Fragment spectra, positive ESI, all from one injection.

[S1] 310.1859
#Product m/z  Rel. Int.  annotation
81.045  9
93.070  6  C7H9+
99.044  9  C5H7O2+
100.047  5
109.065  10  C7H9O+
109.101  7  C8H13+
110.068  6
111.080  5  C7H11O+
122.071  16
125.060  5  C7H9O2+
151.039  100  C8H7O3+
155.106  7  C9H15O2+
173.117  15  C9H17O3+
182.125  11
215.128  11  C11H19O4+ (loss of C2H9NO3)
275.149  10  C13H23O6+ (loss of H2O + NH3)
292.160  19
292.195  7
Annotation: Ion formula probably C13H28NO7+. This ion alone may not settle the call. tR 2.8 min.

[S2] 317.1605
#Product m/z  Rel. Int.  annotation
81.070  42  C6H9+
91.054  48  C7H7+
95.049  35  C6H7O+
109.101  43  C8H13+
119.085  37  C9H11+
133.101  92  C10H13+
137.060  27  C8H9O2+
143.085  31  C11H11+
151.112  42  C10H15O+
161.096  100  C11H13O+
179.107  76  C11H15O2+
189.091  44  C12H13O2+
197.117  50  C11H17O3+
207.101  28  C12H15O3+
225.111  26  C12H17O4+ (loss of C3H8O3)
243.122  59  C12H19O5+ (loss of C3H6O2)
261.042  36
317.160  83  C15H25O7+ (precursor)
Annotation: Ion formula probably C15H25O7+. tR 2.9 min.

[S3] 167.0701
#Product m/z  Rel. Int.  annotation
79.054  15  C6H7+ (loss of C3H4O3)
81.070  7  C6H9+ (loss of C3H2O3)
91.054  6  C7H7+ (loss of C2H4O3)
93.070  14  C7H9+ (loss of C2H2O3)
105.070  6  C8H9+ (loss of CH2O3)
107.049  10  C7H7O+ (loss of C2H4O2)
107.085  46
109.065  21  C7H9O+ (loss of C2H2O2)
121.065  7  C8H9O+ (loss of CH2O2)
121.101  20
123.044  9  C7H7O2+ (loss of C2H4O)
125.096  7
131.085  11
135.044  7  C8H7O2+ (loss of CH4O)
139.073  13
149.060  5  C9H9O2+ (loss of H2O)
149.096  41
167.070  100  C9H11O3+ (precursor)
Annotation: Likely formula C9H10O3 ([M+H]+, ion C9H11O3+). tR 2.8 min.

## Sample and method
Organism listed for the study: Homo sapiens
Instrument: Q Exactive
Study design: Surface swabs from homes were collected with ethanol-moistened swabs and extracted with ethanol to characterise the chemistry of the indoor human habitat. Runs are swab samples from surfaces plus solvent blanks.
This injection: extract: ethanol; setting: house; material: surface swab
Title: Homechem LCMS data
Keywords: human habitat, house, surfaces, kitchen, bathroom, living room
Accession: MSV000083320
